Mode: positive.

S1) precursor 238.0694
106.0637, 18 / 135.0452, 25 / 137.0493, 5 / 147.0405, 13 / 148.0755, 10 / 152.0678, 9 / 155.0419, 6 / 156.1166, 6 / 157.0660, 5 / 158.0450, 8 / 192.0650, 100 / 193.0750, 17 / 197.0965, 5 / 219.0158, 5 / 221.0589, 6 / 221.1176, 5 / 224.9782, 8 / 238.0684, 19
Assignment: Likely formula C11H11NO5 ([M+H]+, ion C11H12NO5+). RT 1.6 min.
Annotated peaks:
- 238.0684 = C11H12NO5+ (precursor)
- 192.0650 = C10H10NO3+ loss of CH2O2
- 158.0450 = C6H8NO4+ loss of C5H4O
- 148.0755 = C9H10NO+ loss of C2H2O4
- 106.0637 = C7H8N+

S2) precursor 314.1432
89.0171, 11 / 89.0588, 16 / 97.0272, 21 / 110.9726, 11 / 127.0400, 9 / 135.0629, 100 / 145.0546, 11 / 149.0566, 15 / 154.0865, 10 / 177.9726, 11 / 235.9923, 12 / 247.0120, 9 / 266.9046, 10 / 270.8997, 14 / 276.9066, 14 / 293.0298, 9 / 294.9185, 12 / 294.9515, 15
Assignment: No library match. Formula: undetermined. Small ions: 154.0865 C8H12NO2+, 89.0588 C4H9O2+. RT 0.9 min.

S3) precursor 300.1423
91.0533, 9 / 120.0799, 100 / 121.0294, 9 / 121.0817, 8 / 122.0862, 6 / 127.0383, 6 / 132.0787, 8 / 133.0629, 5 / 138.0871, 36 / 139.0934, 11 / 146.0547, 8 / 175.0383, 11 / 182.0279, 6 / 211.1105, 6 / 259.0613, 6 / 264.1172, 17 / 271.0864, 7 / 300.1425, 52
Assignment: Best ion formula, uncertain: C14H22NO6+. RT 0.8 min.
Annotated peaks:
- 300.1425 = C14H22NO6+ (precursor)
- 133.0629 = C9H9O+
- 132.0787 = C9H10N+
- 127.0383 = C6H7O3+
- 120.0799 = C8H10N+
- 91.0533 = C7H7+

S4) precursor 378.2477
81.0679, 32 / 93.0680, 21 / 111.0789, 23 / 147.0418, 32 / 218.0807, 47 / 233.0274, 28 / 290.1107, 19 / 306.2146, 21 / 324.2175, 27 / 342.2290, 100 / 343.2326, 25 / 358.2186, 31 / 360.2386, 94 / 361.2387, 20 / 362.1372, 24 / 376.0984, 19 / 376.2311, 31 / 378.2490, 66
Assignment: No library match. Formula: undetermined. Neutral losses: H2O to 360.2386, 3 H2O to 324.2175. RT 1.4 min.

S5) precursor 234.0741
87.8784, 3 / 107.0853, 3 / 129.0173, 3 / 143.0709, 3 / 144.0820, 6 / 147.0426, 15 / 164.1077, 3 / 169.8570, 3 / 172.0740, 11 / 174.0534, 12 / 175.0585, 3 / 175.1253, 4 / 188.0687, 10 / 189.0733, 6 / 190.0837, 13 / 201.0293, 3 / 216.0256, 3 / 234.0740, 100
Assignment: Best ion formula, uncertain: C12H12NO4+. RT 1.4 min.
Annotated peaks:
- 234.0740 = C12H12NO4+ (precursor)
- 190.0837 = C11H12NO2+ loss of CO2
- 188.0687 = C11H10NO2+ loss of CH2O2
- 174.0534 = C10H8NO2+ loss of C2H4O2
- 172.0740 = C11H10NO+ loss of CH2O3
- 147.0426 = C9H7O2+ loss of C3H5NO2
- 143.0709 = C10H9N+•
- 129.0173 = C5H5O4+

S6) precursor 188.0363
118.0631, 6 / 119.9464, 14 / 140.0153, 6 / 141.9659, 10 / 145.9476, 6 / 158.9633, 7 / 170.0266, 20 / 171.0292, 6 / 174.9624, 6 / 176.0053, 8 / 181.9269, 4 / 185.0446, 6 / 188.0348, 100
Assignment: Best ion formula, uncertain: C7H10NO3S+. A better scan would help confirm this. RT 1.0 min.

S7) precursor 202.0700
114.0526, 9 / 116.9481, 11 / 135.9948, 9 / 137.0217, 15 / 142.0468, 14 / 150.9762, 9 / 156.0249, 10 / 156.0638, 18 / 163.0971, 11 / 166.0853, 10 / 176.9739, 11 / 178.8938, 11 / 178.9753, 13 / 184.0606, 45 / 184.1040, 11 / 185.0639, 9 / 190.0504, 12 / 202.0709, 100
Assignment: Likely formula C8H11NO5 ([M+H]+, ion C8H12NO5+). RT 0.8 min.

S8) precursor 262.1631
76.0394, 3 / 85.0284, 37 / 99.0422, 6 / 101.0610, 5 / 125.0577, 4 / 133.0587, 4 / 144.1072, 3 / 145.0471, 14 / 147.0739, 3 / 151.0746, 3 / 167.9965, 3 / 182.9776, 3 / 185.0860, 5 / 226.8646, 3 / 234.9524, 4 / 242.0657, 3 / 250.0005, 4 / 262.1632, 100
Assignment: Best ion formula, uncertain: C12H24NO5+. RT 0.7 min.
Annotated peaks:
- 262.1632 = C12H24NO5+ (precursor)
- 151.0746 = C9H11O2+
- 125.0577 = C7H9O2+
- 99.0422 = C5H7O2+
- 85.0284 = C4H5O2+
- 76.0394 = C2H6NO2+

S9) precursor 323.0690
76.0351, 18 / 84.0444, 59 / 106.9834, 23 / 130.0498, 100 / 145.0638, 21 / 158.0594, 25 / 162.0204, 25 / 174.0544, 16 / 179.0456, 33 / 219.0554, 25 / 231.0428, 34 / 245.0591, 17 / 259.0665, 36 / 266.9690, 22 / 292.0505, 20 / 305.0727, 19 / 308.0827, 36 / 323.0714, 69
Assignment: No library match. Formula: undetermined. Small ions: 130.0498 C5H8NO3+, 84.0444 C4H6NO+. RT 0.8 min.

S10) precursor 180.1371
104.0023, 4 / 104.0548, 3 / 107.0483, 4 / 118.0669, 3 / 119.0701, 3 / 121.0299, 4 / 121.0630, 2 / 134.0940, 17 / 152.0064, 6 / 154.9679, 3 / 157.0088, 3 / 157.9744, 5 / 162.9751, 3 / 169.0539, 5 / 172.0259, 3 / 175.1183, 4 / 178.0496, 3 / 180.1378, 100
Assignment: Best ion formula, uncertain: C11H18NO+. RT 0.9 min.

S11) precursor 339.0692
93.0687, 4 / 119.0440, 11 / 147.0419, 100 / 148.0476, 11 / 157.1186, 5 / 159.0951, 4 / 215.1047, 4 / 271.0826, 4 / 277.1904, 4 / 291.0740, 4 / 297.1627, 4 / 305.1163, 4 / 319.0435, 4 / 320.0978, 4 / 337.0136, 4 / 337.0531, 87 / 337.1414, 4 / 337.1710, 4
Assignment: Best ion formula, uncertain: C15H15O9+. Another ion of the same compound would help confirm this. RT 1.4 min.

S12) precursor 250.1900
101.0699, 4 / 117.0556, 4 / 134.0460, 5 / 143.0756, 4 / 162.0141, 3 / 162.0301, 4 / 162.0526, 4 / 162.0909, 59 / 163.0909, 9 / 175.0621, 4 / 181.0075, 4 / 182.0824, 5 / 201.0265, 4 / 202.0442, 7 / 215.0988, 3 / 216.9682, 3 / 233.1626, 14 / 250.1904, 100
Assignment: Best ion formula, uncertain: C14H24N3O+. RT 0.7 min.
Candidates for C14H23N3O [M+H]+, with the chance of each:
- N-[3-(4-aminobutylamino)propyl]benzamide, NCCCCNCCCNC(=O)c1ccccc1 (in silico) (0.11)
- not listed (0.89)
Annotated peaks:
- 250.1904 = C14H24N3O+ (precursor)
- 233.1626 = C14H21N2O+ loss of NH3
- 162.0909 = C10H12NO+ loss of C4H12N2
- 101.0699 = C4H9N2O+

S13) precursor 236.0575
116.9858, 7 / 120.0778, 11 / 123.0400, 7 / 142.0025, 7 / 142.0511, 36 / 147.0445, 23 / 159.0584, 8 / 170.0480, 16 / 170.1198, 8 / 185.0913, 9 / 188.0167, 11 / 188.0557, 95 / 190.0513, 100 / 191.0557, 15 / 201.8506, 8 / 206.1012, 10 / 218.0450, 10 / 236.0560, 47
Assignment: Likely formula C8H13NO5S ([M+H]+, ion C8H14NO5S+). RT 1.3 min.

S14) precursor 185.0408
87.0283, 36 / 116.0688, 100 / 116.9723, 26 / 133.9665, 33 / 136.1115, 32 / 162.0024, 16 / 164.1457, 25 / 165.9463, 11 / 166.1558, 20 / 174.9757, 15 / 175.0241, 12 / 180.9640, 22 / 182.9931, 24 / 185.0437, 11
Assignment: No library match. Formula: undetermined. RT 1.1 min.

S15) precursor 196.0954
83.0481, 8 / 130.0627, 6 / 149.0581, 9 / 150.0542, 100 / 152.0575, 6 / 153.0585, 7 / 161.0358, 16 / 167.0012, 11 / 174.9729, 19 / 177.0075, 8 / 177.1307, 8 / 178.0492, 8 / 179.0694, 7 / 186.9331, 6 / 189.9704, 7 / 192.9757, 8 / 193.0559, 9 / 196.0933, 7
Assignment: Likely formula C10H13NO3 ([M+H]+, ion C10H14NO3+). RT 1.2 min.
Annotated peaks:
- 196.0933 = C10H14NO3+ (precursor)
- 179.0694 = C10H11O3+ loss of NH3
- 150.0542 = C8H8NO2+ loss of C2H6O
- 149.0581 = C9H9O2+ loss of CH5NO
- 83.0481 = C5H7O+

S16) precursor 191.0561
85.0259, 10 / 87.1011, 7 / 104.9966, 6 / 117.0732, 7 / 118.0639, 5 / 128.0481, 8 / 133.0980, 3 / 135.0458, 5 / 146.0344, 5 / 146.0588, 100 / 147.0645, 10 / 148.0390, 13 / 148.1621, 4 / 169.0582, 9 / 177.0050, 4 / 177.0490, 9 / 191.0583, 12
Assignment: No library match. Ranked ion formulas (unconfirmed): C8H7N4O2+ (score 0.37, explains 49%). Small ions: 118.0639 C8H8N+. RT 1.1 min.

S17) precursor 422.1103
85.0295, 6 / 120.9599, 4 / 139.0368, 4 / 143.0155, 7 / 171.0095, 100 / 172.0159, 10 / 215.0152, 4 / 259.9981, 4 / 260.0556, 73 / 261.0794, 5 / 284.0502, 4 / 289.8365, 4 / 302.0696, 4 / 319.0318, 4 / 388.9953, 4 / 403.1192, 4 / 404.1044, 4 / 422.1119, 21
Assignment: Likely formula C16H23NO10S ([M+H]+, ion C16H24NO10S+). RT 0.7 min.
Annotated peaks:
- 422.1119 = C16H24NO10S+ (precursor)
- 302.0696 = C12H16NO6S+
- 260.0556 = C10H14NO5S+
- 215.0152 = C12H7O2S+
- 171.0095 = C7H7O3S+
- 143.0155 = C6H7O2S+
- 139.0368 = C7H7O3+

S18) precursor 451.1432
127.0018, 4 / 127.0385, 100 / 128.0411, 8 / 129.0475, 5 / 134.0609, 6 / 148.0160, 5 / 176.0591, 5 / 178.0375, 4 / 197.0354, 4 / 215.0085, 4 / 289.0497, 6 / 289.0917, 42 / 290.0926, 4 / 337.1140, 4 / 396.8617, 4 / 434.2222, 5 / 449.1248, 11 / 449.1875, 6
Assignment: Best ion formula, uncertain: C18H27O13+. RT 1.0 min.
Candidates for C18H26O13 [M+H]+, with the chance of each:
- Cc1occc(=O)c1OC1OC(CO)C(OC2OC(CO)C(O)C(O)C2O)C(O)C1O (0.38)
- not listed (0.62)
Annotated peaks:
- 289.0917 = C12H17O8+
- 127.0385 = C6H7O3+
- 127.0018 = C5H3O4+

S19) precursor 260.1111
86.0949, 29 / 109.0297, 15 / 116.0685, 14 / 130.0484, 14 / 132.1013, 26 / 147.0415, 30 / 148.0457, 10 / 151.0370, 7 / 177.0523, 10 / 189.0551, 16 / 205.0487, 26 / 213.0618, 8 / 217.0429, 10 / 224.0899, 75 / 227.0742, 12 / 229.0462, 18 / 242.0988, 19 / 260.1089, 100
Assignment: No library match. Formula: undetermined. Neutral losses: H2O to 242.0988, 2 H2O to 224.0899. Small ions: 86.0949 C5H12N+. RT 1.4 min.

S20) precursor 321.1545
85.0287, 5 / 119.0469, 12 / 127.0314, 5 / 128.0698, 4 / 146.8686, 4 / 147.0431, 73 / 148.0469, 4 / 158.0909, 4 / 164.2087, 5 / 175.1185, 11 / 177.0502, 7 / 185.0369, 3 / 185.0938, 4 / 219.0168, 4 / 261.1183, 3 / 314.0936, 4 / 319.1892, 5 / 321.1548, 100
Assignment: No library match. Ranked ion formulas (unconfirmed): C15H21N4O4+ (score 0.14, explains 55%). Small ions: 85.0287 C4H5O2+. RT 1.4 min.

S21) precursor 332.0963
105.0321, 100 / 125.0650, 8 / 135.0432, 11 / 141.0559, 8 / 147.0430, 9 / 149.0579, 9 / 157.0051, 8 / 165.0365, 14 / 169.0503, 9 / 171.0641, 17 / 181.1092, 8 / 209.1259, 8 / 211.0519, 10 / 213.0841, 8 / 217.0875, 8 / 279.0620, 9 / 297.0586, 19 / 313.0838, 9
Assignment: Likely formula C13H14O9 ([M+NH4]+, ion C13H18NO9+). A better scan would help confirm this. RT 1.2 min.
Candidates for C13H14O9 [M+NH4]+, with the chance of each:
- 2-benzoyloxy-3,4,5-trihydroxyhexanedioic acid, O=C(OC(C(=O)O)C(O)C(O)C(O)C(=O)O)c1ccccc1 (0.45)
- O=C(OC(C(O)C(=O)O)C(O)C(O)C(=O)O)c1ccccc1 (in silico) (0.04)
- not listed (0.51)
Annotated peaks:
- 297.0586 = C13H13O8+ loss of H2O + NH3
- 171.0641 = C8H11O4+
- 149.0579 = C9H9O2+
- 147.0430 = C9H7O2+
- 135.0432 = C8H7O2+
- 105.0321 = C7H5O+

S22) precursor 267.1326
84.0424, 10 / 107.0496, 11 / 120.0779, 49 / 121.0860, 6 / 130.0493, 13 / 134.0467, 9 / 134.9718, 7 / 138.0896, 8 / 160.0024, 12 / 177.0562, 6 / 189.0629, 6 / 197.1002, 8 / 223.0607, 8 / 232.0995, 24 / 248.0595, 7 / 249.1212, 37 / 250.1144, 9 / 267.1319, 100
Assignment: Best ion formula, uncertain: C13H19N2O4+. RT 1.2 min.
Annotated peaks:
- 267.1319 = C13H19N2O4+ (precursor)
- 249.1212 = C13H17N2O3+ loss of H2O
- 177.0562 = C13H7N+•
- 138.0896 = C8H12NO+
- 134.0467 = C7H6N2O+•
- 130.0493 = C5H8NO3+
- 121.0860 = C5H13O3+
- 107.0496 = C7H7O+

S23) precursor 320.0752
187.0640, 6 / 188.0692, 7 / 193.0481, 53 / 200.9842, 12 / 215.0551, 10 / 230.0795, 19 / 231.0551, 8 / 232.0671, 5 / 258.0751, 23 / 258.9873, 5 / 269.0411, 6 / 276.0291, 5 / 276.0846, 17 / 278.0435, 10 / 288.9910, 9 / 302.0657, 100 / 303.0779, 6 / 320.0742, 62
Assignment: Best ion formula, uncertain: C15H14NO7+. RT 1.6 min.
Annotated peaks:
- 320.0742 = C15H14NO7+ (precursor)
- 302.0657 = C15H12NO6+ loss of H2O
- 276.0846 = C14H14NO5+ loss of CO2
- 258.0751 = C14H12NO4+ loss of CH2O3
- 230.0795 = C13H12NO3+ loss of C2H2O4
- 215.0551 = C9H11O6+
- 193.0481 = C10H9O4+
- 188.0692 = C11H10NO2+

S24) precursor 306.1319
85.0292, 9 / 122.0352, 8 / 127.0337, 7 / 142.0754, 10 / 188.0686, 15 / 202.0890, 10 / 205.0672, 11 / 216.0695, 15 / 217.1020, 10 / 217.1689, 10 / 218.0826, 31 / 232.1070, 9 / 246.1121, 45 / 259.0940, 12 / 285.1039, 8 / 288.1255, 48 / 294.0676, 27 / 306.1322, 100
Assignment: Likely formula C16H19NO5 ([M+H]+, ion C16H20NO5+). RT 1.7 min.

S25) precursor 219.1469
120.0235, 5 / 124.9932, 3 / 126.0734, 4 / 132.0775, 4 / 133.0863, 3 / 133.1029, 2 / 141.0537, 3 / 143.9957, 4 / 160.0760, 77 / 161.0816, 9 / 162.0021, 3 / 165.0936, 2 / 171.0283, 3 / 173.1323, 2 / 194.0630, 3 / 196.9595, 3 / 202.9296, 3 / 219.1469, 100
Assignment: The ion is C13H19N2O+. A better scan would help confirm this. RT 0.9 min.

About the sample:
Sample origin: Citrus sinensis
Acquired on: maXis 4G
Preparation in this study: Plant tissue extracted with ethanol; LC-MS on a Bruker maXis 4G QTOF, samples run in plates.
Health: Sick
Strain: Parson Brown
Material: Roots
Hlb disease rating: 3
Genotype: rootstock: Sour Orange
Dataset: UCR citrus Valencia Citron 2D leaf mapping
